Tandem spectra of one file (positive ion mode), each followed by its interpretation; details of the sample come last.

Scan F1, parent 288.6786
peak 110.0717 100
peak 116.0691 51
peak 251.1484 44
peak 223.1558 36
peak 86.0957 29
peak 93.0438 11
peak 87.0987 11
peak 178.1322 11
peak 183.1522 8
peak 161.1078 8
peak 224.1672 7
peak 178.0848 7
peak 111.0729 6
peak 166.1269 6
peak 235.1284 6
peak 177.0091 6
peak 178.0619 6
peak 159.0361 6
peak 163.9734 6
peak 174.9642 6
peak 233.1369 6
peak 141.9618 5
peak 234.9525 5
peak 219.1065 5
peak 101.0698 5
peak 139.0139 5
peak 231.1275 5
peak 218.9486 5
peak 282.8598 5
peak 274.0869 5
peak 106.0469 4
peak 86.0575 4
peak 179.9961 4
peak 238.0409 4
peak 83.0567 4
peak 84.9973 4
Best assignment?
Small ions: 86.0957 C5H12N+. RT 11.2 min.

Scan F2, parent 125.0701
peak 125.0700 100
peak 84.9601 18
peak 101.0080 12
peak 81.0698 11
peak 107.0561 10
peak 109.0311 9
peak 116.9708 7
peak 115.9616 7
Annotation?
Tentative composition C6H9N2O+. A better scan would help confirm this. RT 11.3 min.

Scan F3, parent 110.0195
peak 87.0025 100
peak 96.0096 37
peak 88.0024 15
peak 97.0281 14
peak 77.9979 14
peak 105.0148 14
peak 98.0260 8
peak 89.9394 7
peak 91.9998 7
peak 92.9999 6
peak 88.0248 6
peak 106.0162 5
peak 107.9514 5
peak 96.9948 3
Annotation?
Likely magnesium adduct ion: MgC2H4N3O+. A better scan would help confirm this. RT 11.3 min.

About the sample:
Species: Escherichia coli
Acquired on: maXis 4G
Sample: medium: tryptic soy broth; material: culture supernatant; extract: solid-phase extraction, methanol eluate
Dataset: AMG Bloom Attack
Tags: bacteria, cultures, bloom
